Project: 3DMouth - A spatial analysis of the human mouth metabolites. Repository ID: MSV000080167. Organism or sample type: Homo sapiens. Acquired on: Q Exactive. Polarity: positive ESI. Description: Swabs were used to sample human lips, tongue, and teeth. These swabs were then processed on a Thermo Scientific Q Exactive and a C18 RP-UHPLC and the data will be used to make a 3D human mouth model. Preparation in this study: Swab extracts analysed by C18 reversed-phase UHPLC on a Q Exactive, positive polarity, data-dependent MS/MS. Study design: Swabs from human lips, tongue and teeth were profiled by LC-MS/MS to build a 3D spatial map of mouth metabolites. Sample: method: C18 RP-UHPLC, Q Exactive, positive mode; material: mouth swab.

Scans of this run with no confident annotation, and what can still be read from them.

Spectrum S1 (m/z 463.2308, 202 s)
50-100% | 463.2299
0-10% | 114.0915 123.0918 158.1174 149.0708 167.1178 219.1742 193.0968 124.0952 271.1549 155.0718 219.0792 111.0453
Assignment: Composition C20H40KO9+; not identified further. Another ion of the same compound would help confirm this.

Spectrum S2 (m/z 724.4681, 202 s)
50-100% | 103.0757 [C5H11O2+]
10-50% | 147.1014 [C7H15O3+] 89.0602 [C4H9O2+]
0-10% | 724.4678 [C32H70NO16+ (precursor)] 133.0860 [C6H13O3+] 117.0912 [C6H13O2+] 104.0790 87.0445 148.1051
Assignment: [M+NH4]+ of C32H66O16; best candidate, uncertain: COCCOCCOCCOCCOCCOCCOCCOCCOCCOCCOCCOCCOCCOCCOCCOC. Class: Organooxygen compounds.
Chance of each structure for C32H66O16 [M+NH4]+: COCCOCCOCCOCCOCCOCCOCCOCCOCCOCCOCCOCCOCCOCCOCCOC, p=67%; other, p=33%

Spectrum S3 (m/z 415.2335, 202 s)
50-100% | 123.0917 [C7H11N2+] 167.0813 [C8H11N2O2+]
10-50% | 315.1446 [C16H19N4O3+] 149.0708 [C8H9N2O+] 316.1476
0-10% | 124.0952 168.0849 83.0860 [C6H11+] 108.0683 106.0653 297.1341 150.0747 397.2233
Assignment: Best ion formula, uncertain: C22H31N4O4+.

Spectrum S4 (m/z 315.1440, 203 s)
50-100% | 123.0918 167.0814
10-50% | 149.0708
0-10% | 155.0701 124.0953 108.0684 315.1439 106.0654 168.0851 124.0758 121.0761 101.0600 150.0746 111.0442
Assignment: By mass alone: 123.0918 C7H11N2+, 106.0654 C7H8N+.

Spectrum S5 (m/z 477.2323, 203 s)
50-100% | 155.0701
10-50% | 173.0807 [C8H13O4+] 111.0443 [C6H7O2+] 217.1068 [C10H17O5+]
0-10% | 156.0735 83.0497 [C5H7O+] 389.1800 [C18H29O9+ (C4H8O2 lost)] 477.2316 [C22H37O11+ (precursor)] 127.0754 [C7H11O2+] 261.1329 [C12H21O6+] 433.2065 129.0546 137.0596 174.0840 113.0598 101.0600 345.1541 89.0602 199.0963
Assignment: Likely formula C22H36O11 ([M+H]+, ion C22H37O11+).
Chance of each structure for C22H36O11 [M+H]+: O=C1CCCCC(=O)OCCOCCOC(=O)CCCCC(=O)OCCOCCOCCO1 (in silico), p=20%; other, p=80%

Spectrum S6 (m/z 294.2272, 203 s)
50-100% | 103.0757 [C5H11O2+]
10-50% | 89.0602 [C4H9O2+] 114.0916 [C6H12NO+] 123.0918 149.0707 294.2274 [C14H32NO5+ (precursor)] 129.0910 [C7H13O2+]
0-10% | 158.1174 [C8H16NO2+] 133.0859 [C6H13O3+] 147.1014 [C7H15O3+] 193.0997 104.0800 163.0299 87.0453 [C4H7O2+] 101.0611 [C5H9O2+] 106.0661 108.0690 219.0782 131.1076 243.0736 87.0816 173.0818 121.0774
Assignment: Best ion formula, uncertain: C14H32NO5+.

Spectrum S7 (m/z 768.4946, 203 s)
50-100% | 103.0757 [C5H11O2+]
10-50% | 147.1014 [C7H15O3+] 89.0602 [C4H9O2+]
0-10% | 133.0859 [C6H13O3+] 104.0789 117.0911 [C6H13O2+] 768.4921 [C34H74NO17+ (precursor)] 87.0445 148.1048
Assignment: [M+NH4]+ of C34H70O17; best candidate, uncertain: COCCOCCOCCOCCOCCOCCOCCOCCOCCOCCOCCOCCOCCOCCOCCOCCOC. Class: Organooxygen compounds.
Chance of each structure for C34H70O17 [M+NH4]+: COCCOCCOCCOCCOCCOCCOCCOCCOCCOCCOCCOCCOCCOCCOCCOCCOC, p=64%; other, p=36%

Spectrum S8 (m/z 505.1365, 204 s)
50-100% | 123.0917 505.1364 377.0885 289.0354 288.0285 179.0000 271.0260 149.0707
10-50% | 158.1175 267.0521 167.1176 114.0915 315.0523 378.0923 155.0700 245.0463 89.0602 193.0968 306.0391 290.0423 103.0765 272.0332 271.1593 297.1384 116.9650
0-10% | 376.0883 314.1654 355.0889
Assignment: By mass alone: 103.0765 C5H11O2+, 89.0602 C4H9O2+. Commonly read as 89.0602 (polyethylene glycol unit), though other structures fit.

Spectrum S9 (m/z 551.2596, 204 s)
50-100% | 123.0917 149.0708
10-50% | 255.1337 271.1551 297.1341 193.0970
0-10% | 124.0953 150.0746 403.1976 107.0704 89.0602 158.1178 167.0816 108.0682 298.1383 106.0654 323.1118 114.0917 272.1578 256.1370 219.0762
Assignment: By mass alone: 123.0917 C7H11N2+, 107.0704 C4H11O3+.

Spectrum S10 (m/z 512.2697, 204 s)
50-100% | 155.0701 217.1067 [C10H17O5+] 173.0807 [C8H13O4+]
10-50% | 261.1329 [C12H21O6+] 389.1799 477.2322 [C22H37O11+ (H2O + NH3 lost)] 433.2062 [C20H33O10+ (C2H9NO2 lost)] 111.0442 [C6H7O2+]
0-10% | 156.0735 478.2355 390.1833 218.1102 103.0756 [C5H11O2+] 262.1362 83.0496 [C5H7O+] 434.2092 267.0984 174.0840 129.0546 [C6H9O3+] 199.0964 [C10H15O4+] 89.0601 [C4H9O2+] 87.0445 101.0600 147.1014 345.1537 127.0753 129.0910 85.0653
Assignment: Best ion formula, uncertain: C22H42NO12+.
Chance of each structure for C22H38O12 [M+NH4]+: O=C(CCCCC(=O)OCCOC(=O)CCCCC(=O)OCCOCCO)OCCOCCO (in silico), p=15%; other, p=85%

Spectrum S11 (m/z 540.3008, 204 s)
50-100% | 155.0701 261.1329 [C12H21O6+] 217.1068 [C10H17O5+] 173.0807 [C8H13O4+] 158.1174 [C8H16NO2+] 477.2323 [C22H37O11+ (C2H9NO lost)]
10-50% | 389.1802 433.2064 114.0915 149.0708 111.0442 [C6H7O2+] 467.1800 193.0969 540.3047 [C24H46NO12+ (precursor)] 478.2356 390.1844 434.2113
0-10% | 219.0766 156.0737 218.1106 295.1071 123.0917 262.1366 129.0548 [C6H9O3+] 89.0602 [C4H9O2+] 199.0988 [C10H15O4+] 83.0503 [C5H7O+] 468.1902
Assignment: Best ion formula, uncertain: C24H46NO12+.

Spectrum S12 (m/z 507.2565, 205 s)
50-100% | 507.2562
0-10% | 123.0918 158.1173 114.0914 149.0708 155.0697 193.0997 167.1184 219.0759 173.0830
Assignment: Composition C22H44KO10+; not identified further. Another ion of the same compound would help confirm this.

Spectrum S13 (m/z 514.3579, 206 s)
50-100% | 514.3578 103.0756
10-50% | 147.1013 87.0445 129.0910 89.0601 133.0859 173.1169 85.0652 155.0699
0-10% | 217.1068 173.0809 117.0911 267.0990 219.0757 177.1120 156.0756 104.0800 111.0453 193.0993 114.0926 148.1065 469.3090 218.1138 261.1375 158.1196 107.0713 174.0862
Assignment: By mass alone: 89.0601 C4H9O2+, 87.0445 C4H7O2+. Commonly read as 89.0601 (polyethylene glycol unit), though other structures fit.

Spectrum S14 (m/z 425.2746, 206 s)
50-100% | 103.0757 [C5H11O2+]
10-50% | 87.0445 [C4H7O2+] 89.0602 [C4H9O2+] 147.1014 [C7H15O3+] 85.0653 [C5H9O+] 129.0911 [C7H13O2+] 158.1174 114.0916 133.0859 [C6H13O3+]
0-10% | 155.0701 104.0790 88.0761 117.0912 [C6H13O2+] 280.1284 173.1174 [C9H17O3+] 173.0809 [C8H13O4+] 266.1497 395.2122 123.0917 111.0444 217.1076 193.0995 100.0768 88.0487 149.0727
Assignment: Likely formula C20H40O9 ([M+H]+, ion C20H41O9+).

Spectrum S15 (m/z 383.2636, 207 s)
50-100% | 103.0756 [C5H11O2+] 89.0601 [C4H9O2+]
10-50% | 131.1066 [C7H15O2+] 87.0809 [C5H11O+] 147.1014 [C7H15O3+] 133.0858 [C6H13O3+]
0-10% | 104.0790 117.0911 [C6H13O2+] 175.1325 [C9H19O3+] 90.0634 149.0708 229.0722 177.1120 114.0913 87.0445 132.1099 158.1172 193.0973
Assignment: [M+H]+ of C18H38O8; best candidate, uncertain: CCCOCCOCCOCCOCCOCCOCCOCCOC. Class: Organooxygen compounds.
Chance of each structure for C18H38O8 [M+H]+: CCCOCCOCCOCCOCCOCCOCCOCCOC, p=52%; COCCOCCOCCOCCOCCOCCOCCOC(C)C, p=13%; other, p=35%

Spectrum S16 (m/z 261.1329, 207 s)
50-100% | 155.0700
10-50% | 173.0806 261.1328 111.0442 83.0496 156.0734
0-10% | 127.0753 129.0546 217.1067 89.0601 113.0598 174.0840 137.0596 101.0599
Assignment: Probably not a sample metabolite as such: magnesium adduct ion, MgC12H19N3O2+.

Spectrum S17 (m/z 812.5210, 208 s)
50-100% | 103.0757 [C5H11O2+]
10-50% | 147.1014 [C7H15O3+] 89.0601 [C4H9O2+]
0-10% | 133.0858 [C6H13O3+] 117.0911 [C6H13O2+] 104.0790 812.5187 [C36H78NO18+ (precursor)] 87.0445 148.1049
Assignment: [M+NH4]+ of C36H74O18; best candidate, uncertain: COCCOCCOCCOCCOCCOCCOCCOCCOCCOCCOCCOCCOCCOCCOCCOCCOCCOC. Class: Organooxygen compounds.
Chance of each structure for C36H74O18 [M+NH4]+: COCCOCCOCCOCCOCCOCCOCCOCCOCCOCCOCCOCCOCCOCCOCCOCCOCCOC, p=58%; COCCOCCOCCOCCOCCOCC(COCCOCCOCCOCCOCCOC)OCCOCCOCCOCCOCCOC, p=5%; other, p=37%

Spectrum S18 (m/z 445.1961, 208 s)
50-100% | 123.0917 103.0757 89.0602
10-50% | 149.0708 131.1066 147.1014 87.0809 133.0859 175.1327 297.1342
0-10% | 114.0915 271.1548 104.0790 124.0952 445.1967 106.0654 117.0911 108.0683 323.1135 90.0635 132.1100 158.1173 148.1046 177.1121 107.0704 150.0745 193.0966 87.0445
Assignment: By mass alone: 123.0917 C7H11N2+, 106.0654 C7H8N+, 89.0602 C4H9O2+. Commonly read as 89.0602 (polyethylene glycol unit), though other structures fit.

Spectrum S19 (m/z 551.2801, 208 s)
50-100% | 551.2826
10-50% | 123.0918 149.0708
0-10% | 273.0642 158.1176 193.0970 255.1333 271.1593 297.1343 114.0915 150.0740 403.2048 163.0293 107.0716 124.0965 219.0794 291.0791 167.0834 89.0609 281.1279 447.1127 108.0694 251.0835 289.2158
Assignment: Best ion formula, uncertain: C24H48KO11+. Another ion of the same compound would help confirm this.
